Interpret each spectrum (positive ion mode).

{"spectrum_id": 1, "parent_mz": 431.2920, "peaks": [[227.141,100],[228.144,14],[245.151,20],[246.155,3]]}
Tentative composition C28H40NaO2+. Retention time: 5.3 min.
Peaks:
- 227.141 = C14H20NaO+
- 245.151 = C14H22NaO2+

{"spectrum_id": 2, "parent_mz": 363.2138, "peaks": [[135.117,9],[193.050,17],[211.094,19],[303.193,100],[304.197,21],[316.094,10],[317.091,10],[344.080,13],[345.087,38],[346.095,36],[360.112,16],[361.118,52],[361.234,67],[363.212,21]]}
Precursor loses C2H4O2 to 303.193. Low-mass fragments fit 135.117 C10H15+. No formula scored well. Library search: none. Retention time: 5.3 min.

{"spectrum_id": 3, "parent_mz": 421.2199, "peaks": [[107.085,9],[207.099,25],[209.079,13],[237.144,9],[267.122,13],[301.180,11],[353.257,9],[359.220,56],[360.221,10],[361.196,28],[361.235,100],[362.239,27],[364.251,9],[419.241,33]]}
Tentative composition C21H34NaO7+. Retention time: 5.3 min.
Peaks:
- 107.085 = C8H11+
- 207.099 = C10H16NaO3+
- 209.079 = C9H14NaO4+
- 267.122 = C14H19O5+
- 301.180 = C19H25O3+
- 359.220 = C20H32NaO4+ (CH2O3 lost)

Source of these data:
Study organism: Chordata
Acquired on: maXis
Sample metadata: health: no disease reported; extract: methanol (100%); material: feces (bile acid extract); animal group: amphibian; method: C18 reverse phase, ESI positive, maXis Impact HD
Title: TEST Bile Acids
Tags: Bile Acids
Repository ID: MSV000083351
